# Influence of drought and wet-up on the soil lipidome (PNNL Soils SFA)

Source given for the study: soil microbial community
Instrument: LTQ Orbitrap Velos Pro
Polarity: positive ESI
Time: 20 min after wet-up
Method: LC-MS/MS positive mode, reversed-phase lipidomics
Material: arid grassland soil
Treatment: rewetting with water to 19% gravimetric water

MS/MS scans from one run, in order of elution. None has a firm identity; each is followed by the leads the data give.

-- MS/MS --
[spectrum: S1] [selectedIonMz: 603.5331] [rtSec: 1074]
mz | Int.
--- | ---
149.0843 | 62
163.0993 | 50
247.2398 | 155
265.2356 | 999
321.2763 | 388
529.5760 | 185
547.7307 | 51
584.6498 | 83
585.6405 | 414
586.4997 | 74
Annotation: Ion formula probably C39H71O4+.

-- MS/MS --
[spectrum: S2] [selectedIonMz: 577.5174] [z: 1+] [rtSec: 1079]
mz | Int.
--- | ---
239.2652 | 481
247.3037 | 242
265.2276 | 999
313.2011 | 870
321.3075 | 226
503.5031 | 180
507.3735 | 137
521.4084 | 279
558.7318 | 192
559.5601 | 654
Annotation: Ion formula C37H69O4+; adduct and structure open. A better scan would help confirm this. Some main peaks are unassigned, so the spectrum may be mixed.

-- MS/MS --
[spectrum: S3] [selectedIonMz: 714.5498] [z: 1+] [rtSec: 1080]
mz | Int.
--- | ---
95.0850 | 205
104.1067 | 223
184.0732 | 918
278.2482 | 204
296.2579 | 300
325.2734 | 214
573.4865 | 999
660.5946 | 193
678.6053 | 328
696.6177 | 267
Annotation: By mass alone: 104.1067 C5H14NO+, 95.0850 C7H11+. No confident formula. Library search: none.

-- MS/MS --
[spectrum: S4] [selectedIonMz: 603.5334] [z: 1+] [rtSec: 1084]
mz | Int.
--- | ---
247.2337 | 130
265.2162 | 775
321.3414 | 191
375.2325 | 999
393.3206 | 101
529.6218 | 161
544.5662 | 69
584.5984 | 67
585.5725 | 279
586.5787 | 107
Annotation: Ion formula probably C39H71O4+. Some main peaks are unassigned, so the spectrum may be mixed.

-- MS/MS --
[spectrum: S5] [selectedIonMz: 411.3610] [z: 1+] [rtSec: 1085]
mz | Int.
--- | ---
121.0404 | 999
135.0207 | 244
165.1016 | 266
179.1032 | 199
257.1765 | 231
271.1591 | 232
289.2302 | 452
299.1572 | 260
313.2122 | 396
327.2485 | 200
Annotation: Ion formula C29H47O+; adduct and structure open. A better scan would help confirm this. Some main peaks are unassigned, so the spectrum may be mixed.

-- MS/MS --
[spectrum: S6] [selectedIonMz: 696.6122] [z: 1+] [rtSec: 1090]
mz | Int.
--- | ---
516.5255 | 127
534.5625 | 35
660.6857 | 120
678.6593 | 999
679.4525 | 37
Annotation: Ion formula C42H82NO6+; adduct and structure open. A better scan would help confirm this. Some main peaks are unassigned, so the spectrum may be mixed.

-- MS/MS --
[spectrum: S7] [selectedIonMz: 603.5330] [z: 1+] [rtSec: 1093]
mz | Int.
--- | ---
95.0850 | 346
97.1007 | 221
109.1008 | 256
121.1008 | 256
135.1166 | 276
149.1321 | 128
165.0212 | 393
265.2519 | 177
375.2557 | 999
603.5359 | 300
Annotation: Ion formula probably C39H71O4+.
Annotated peaks: 95.0850 C7H11+; 97.1007 C7H13+; 109.1008 C8H13+; 121.1008 C9H13+; 135.1166 C10H15+; 149.1321 C11H17+; 265.2519 C18H33O+; 603.5359 C39H71O4+ (precursor)

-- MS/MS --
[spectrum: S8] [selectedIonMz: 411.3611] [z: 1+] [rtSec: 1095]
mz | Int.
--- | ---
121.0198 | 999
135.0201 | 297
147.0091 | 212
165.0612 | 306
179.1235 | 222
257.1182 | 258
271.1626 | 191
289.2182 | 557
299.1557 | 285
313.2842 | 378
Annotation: Ion formula C29H47O+; adduct and structure open. A better scan would help confirm this. Some main peaks are unassigned, so the spectrum may be mixed.

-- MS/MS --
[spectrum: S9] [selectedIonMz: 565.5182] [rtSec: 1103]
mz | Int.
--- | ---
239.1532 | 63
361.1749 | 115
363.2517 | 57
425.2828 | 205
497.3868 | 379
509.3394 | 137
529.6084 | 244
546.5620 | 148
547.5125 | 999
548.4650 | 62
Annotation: Ion formula C36H69O4+; adduct and structure open. A better scan would help confirm this.

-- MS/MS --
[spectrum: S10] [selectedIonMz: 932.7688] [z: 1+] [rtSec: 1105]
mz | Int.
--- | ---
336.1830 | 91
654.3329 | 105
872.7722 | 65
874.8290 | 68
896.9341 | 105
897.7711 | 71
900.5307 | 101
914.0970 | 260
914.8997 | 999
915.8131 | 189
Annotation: Ion formula probably C60H102NO6+. Some main peaks are unassigned, so the spectrum may be mixed.

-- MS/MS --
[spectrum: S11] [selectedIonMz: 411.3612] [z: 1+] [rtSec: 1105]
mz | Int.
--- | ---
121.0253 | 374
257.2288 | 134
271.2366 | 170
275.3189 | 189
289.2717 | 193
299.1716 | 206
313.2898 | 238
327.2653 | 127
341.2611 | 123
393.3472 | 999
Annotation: Ion formula probably C29H47O+.

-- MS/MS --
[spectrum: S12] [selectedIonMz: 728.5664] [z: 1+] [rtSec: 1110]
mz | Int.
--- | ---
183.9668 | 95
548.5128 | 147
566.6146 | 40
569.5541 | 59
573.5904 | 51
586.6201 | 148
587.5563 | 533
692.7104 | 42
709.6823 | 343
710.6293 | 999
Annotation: Ion formula probably C41H78NO9+. A better scan would help confirm this. Some main peaks are unassigned, so the spectrum may be mixed.

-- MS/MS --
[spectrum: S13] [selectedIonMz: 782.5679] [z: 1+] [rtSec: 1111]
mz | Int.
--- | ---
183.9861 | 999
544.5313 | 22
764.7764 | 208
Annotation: Ion formula probably C44H81NO8P+. A better scan would help confirm this.

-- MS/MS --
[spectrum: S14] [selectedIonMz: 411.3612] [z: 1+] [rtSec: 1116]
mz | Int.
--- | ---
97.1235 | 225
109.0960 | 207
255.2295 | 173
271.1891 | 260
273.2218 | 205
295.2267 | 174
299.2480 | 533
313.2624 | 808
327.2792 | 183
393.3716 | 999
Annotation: Ion formula C29H47O+; adduct and structure open. A better scan would help confirm this. Some main peaks are unassigned, so the spectrum may be mixed.

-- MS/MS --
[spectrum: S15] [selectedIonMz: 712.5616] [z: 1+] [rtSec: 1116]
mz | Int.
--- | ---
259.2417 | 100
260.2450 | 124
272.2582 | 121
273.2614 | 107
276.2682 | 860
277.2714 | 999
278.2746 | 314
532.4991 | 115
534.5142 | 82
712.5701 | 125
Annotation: Ion formula C41H76NO8+; adduct and structure open. The selected precursor is its M+2 isotope peak.

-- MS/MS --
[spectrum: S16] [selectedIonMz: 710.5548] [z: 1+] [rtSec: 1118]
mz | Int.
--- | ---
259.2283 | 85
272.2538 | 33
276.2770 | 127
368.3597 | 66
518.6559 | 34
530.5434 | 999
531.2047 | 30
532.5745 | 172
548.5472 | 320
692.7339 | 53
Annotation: Ion formula C41H76NO8+; adduct and structure open. A better scan would help confirm this.

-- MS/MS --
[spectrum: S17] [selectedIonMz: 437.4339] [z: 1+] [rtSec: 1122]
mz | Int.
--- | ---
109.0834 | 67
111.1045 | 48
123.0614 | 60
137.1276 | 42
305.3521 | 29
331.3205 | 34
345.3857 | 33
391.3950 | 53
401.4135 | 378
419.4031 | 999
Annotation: Ion formula C29H57O2+; adduct and structure open. A better scan would help confirm this.

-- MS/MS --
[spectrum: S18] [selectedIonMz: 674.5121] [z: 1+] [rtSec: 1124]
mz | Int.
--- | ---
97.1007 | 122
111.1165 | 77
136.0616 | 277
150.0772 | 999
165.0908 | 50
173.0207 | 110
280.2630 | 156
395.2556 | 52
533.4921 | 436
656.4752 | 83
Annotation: Ion formula probably C37H73NO7P+.

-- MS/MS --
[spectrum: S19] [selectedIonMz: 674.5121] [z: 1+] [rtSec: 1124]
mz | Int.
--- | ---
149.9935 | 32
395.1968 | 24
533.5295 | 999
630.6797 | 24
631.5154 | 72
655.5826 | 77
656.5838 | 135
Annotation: Likely inorganic or metal-containing ion.

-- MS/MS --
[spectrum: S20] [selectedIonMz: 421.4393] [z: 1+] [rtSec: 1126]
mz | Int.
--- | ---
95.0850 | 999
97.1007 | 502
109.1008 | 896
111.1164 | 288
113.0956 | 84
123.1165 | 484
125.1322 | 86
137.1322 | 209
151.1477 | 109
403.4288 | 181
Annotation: Ion C29H57O+, likely [M+H]+ of C29H56O; structure open.
Annotated peaks: 95.0850 C7H11+; 97.1007 C7H13+; 109.1008 C8H13+; 111.1164 C8H15+; 113.0956 C7H13O+; 123.1165 C9H15+; 125.1322 C9H17+; 137.1322 C10H17+; 151.1477 C11H19+; 403.4288 C29H55+ (loss of H2O)
Chance of each structure for C29H56O [M+H]+: nonacos-10-en-2-one, CCCCCCCCCCCCCCCCCCC=CCCCCCCCC(C)=O (18%); none of these (82%)

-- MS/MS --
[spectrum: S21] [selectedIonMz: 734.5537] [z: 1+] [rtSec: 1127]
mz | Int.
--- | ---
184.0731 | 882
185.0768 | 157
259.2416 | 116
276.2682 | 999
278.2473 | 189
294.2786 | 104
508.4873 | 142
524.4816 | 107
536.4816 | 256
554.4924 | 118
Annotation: Neutral losses: C6H12O6 to 554.4924. No confident formula. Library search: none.

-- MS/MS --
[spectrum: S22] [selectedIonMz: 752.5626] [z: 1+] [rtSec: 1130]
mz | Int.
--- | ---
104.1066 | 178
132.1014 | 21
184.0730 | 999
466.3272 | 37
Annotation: By mass alone: 104.1066 C5H14NO+. Candidate ion formulas, none certain: C41H79NNaO9+ (score 0.56, explains 90%). If right, neutral C41H79NO9, [M+Na]+. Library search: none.

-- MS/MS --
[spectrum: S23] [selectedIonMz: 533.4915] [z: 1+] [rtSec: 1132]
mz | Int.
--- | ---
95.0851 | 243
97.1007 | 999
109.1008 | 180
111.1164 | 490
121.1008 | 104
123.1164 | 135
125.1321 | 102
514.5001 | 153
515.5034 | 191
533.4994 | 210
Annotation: Ion formula probably C35H65O3+.
Annotated peaks: 95.0851 C7H11+; 97.1007 C7H13+; 109.1008 C8H13+; 111.1164 C8H15+; 121.1008 C9H13+; 123.1164 C9H15+; 125.1321 C9H17+

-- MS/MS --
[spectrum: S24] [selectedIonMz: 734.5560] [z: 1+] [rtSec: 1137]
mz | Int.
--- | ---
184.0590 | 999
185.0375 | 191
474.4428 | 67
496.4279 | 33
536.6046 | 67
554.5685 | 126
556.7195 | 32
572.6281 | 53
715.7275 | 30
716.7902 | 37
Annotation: A weak lead: HexCer 37:5;O2, C43H75NO8, [M+H]+. A better scan would help confirm this.
Annotated peaks: 184.0590 C8H10NO4+

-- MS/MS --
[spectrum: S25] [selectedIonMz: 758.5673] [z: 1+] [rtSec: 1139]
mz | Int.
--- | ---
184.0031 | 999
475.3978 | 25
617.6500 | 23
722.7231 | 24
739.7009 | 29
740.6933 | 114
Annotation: Probably PC 34:2, C42H80NO8P, as [M+H]+.

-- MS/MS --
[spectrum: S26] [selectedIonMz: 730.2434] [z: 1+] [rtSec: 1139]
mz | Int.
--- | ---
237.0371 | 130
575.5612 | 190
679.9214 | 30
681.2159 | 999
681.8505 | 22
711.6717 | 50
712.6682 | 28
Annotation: Candidate ion formulas, none certain: C34H40N3O15+ (score 0.12, explains 56%). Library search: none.

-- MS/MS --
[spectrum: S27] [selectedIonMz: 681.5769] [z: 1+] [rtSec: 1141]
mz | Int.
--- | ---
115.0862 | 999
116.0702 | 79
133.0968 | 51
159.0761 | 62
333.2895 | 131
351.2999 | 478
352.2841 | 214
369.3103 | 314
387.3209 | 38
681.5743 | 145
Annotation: Tentatively CCCCCCCCCCCCCC(CC(=O)NC(CCCN)C(=O)O)OC(=O)CC(O)CCCCCCCC1CC1CCCCCC or a related isomer (C40H76N2O6, [M+H]+). Class: Carboxylic acids and derivatives.
Annotated peaks: 115.0862 C5H11N2O+; 116.0702 C5H10NO2+; 133.0968 C5H13N2O2+; 159.0761 C6H11N2O3+; 333.2895 C21H37N2O+; 351.2999 C21H39N2O2+; 352.2841 C21H38NO3+; 369.3103 C21H41N2O3+; 681.5743 C40H77N2O6+ (precursor)
Chance of each structure for C40H76N2O6 [M+H]+: CCCCCCCCCCCCCC(CC(=O)NC(CCCN)C(=O)O)OC(=O)C(O)CCCCCCCCC1CC1CCCCCC (30%); CCCCCCCCCCCCCC(CC(=O)NC(CCCN)C(=O)O)OC(=O)CC(O)CCCCCCCC1CC1CCCCCC (30%); none of these (40%)

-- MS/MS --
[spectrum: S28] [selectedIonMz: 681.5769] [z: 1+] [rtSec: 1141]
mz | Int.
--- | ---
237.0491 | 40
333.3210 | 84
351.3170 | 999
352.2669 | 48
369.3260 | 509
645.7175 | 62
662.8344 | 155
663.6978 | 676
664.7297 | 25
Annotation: Ion formula C40H77N2O6+; adduct and structure open. A better scan would help confirm this. Some main peaks are unassigned, so the spectrum may be mixed.

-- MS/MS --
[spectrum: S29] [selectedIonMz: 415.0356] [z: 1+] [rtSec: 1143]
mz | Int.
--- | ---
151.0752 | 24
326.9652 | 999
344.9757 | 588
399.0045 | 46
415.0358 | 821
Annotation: Likely inorganic or metal-containing ion.

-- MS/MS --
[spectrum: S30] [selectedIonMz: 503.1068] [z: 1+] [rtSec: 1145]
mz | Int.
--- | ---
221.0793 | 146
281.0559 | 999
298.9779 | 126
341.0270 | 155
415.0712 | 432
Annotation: Likely siloxane background ion. A better scan would help confirm this.
